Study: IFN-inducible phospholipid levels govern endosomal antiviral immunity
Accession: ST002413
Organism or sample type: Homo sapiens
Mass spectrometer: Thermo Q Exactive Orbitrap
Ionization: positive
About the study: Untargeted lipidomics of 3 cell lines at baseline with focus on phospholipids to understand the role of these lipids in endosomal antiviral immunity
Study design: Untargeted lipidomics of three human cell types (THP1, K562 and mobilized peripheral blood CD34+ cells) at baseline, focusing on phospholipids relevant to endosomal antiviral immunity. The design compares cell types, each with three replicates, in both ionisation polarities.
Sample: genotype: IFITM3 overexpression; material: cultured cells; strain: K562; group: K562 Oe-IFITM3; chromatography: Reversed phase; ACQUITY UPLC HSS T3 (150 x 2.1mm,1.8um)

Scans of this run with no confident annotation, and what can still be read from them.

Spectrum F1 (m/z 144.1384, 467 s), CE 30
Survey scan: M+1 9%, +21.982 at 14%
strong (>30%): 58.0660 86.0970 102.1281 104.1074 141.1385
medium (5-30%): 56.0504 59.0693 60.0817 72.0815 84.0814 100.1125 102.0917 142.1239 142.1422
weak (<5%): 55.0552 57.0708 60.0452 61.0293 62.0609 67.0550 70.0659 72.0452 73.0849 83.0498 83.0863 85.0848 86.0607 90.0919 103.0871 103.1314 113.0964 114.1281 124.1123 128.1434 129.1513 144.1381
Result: C8H18NO+; most likely C8H17NO as [M+H]+. No structure assigned.
Assigned peaks: 56.0504: C3H6N+ (loss of C5H12O); 57.0708: C4H9+ (loss of C4H9NO); 58.0660: C3H8N+ (loss of C5H10O); 60.0817: C3H10N+ (loss of C5H8O); 70.0659: C4H8N+ (loss of C4H10O); 72.0815: C4H10N+ (loss of C4H8O); 84.0814: C5H10N+ (loss of C3H8O); 86.0970: C5H12N+ (loss of C3H6O); 100.1125: C6H14N+ (loss of C2H4O); 102.0917: C5H12NO+ (loss of C3H6); 102.1281: C6H16N+ (loss of C2H2O); 104.1074: C5H14NO+ (loss of C3H4); 144.1381: C8H18NO+ (precursor)

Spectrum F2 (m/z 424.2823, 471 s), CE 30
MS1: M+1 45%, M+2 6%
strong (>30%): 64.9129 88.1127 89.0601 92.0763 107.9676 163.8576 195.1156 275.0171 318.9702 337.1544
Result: Tentative composition C20H43NO6P+.

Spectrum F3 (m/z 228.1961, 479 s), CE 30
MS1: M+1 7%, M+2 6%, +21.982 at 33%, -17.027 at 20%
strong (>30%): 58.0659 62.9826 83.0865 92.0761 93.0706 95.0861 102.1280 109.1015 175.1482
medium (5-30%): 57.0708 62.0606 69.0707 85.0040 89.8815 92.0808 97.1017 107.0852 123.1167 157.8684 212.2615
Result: Tentative composition C13H26NO2+.
Assigned peaks: 57.0708: C4H9+; 58.0659: C3H8N+; 62.0606: C2H8NO+; 69.0707: C5H9+; 83.0865: C6H11+; 93.0706: C7H9+; 95.0861: C7H11+; 97.1017: C7H13+; 102.1280: C6H16N+; 107.0852: C8H11+; 109.1015: C8H13+; 123.1167: C9H15+; 175.1482: C13H19+ (loss of 2 H2O + NH3)

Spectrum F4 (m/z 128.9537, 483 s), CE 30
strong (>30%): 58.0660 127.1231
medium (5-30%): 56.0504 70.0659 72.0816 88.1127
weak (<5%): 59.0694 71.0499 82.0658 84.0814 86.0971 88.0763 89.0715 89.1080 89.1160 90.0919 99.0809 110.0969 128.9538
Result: No annotation.

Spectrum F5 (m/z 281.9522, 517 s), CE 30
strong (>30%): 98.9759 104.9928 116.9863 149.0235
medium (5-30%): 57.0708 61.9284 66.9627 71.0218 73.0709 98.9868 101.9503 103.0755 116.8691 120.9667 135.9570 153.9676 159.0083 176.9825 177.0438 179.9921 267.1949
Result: No annotation. The spectrum may be mixed.

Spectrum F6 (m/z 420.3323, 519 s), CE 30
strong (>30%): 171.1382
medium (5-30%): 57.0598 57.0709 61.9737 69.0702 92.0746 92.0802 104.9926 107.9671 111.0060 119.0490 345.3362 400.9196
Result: Tentatively Triethylene glycol bis(2-ethylhexanoate), CCCCC(CC)C(=O)OCCOCCOCCOC(=O)C(CC)CCCC or a related isomer (C22H42O6, [M+NH4]+).

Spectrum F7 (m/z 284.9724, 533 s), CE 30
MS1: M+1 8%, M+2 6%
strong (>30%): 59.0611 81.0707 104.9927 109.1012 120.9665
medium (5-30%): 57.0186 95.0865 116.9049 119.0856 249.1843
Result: Low-mass fragments fit 81.0707 C6H9+, 59.0611 C2H7N2+.

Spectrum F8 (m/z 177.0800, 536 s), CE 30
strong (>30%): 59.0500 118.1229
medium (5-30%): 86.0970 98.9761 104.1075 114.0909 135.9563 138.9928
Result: Low-mass fragments fit 86.0970 C5H12N+. Possible markers: 86.0970 (leucine or isoleucine immonium). The spectrum may be mixed.

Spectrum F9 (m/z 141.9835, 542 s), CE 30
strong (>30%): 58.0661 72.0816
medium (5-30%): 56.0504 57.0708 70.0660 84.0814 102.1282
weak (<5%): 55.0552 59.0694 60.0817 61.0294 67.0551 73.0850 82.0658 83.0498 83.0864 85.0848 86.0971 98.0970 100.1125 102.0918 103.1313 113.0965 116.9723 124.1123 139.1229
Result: No annotation. The spectrum may be mixed.

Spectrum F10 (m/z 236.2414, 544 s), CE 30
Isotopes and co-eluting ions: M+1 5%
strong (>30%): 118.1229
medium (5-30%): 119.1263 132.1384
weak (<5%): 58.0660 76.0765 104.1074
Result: No confident match or formula.

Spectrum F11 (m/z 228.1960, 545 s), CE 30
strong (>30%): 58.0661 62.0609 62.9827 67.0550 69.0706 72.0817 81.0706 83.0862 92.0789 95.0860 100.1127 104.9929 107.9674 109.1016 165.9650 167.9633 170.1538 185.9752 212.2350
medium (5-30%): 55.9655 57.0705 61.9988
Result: Tentative composition C13H26NO2+. The spectrum may be mixed.
Assigned peaks: 57.0705: C4H9+; 58.0661: C3H8N+; 62.0609: C2H8NO+; 67.0550: C5H7+; 69.0706: C5H9+; 72.0817: C4H10N+; 81.0706: C6H9+; 83.0862: C6H11+; 95.0860: C7H11+; 100.1127: C6H14N+; 109.1016: C8H13+; 170.1538: C10H20NO+ (loss of C3H6O)

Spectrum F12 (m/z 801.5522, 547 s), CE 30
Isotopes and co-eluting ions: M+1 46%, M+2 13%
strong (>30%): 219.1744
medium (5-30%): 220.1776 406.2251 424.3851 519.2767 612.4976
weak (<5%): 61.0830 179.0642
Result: [M+NH4]+ of C48H69N3O6, probably Irganox 3114, CC(C)(C)c1cc(Cn2c(=O)n(Cc3cc(C(C)(C)C)c(O)c(C(C)(C)C)c3)c(=O)n(Cc3cc(C(C)(C)C)c(O)c(C(C)(C)C)c3)c2=O)cc(C(C)(C)C)c1O.
Assigned peaks: 219.1744: C15H23O+ (*Cc1cc(C(C)(C)C)c(O)c(C(C)(C)C)c1); 406.2251: C22H32NO6+; 519.2767: C32H39O6+; 612.4976: C34H66N3O6+
Ranked candidates for C48H69N3O6 [M+NH4]+: Irganox 3114, CC(C)(C)c1cc(Cn2c(=O)n(Cc3cc(C(C)(C)C)c(O)c(C(C)(C)C)c3)c(=O)n(Cc3cc(C(C)(C)C)c(O)c(C(C)(C)C)c3)c2=O)cc(C(C)(C)C)c1O (79%); other (21%)

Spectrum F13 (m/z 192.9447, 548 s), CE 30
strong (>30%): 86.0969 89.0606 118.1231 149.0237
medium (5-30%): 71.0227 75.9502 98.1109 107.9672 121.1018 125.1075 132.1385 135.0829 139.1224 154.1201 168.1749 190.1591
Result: Unknown.

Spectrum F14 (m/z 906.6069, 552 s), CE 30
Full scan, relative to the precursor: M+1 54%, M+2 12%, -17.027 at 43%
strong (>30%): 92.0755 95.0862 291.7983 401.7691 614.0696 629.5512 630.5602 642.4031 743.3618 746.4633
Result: Tentative composition C47H89NO13P+. This scan alone may not settle the call.
Assigned peaks: 95.0862: C7H11+; 629.5512: C41H73O4+; 630.5602: C37H77NO4P+; 746.4633: C38H69NO11P+

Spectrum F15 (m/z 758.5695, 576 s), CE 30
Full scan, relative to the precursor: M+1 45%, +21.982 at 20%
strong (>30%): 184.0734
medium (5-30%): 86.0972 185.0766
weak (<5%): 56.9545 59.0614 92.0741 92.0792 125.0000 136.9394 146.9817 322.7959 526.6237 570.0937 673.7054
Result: Probably PC 34:2, C42H80NO8P, as [M+H]+. This scan alone may not settle the call.
Assigned peaks: 86.0972: C5H12N+; 184.0734: C5H15NO4P+
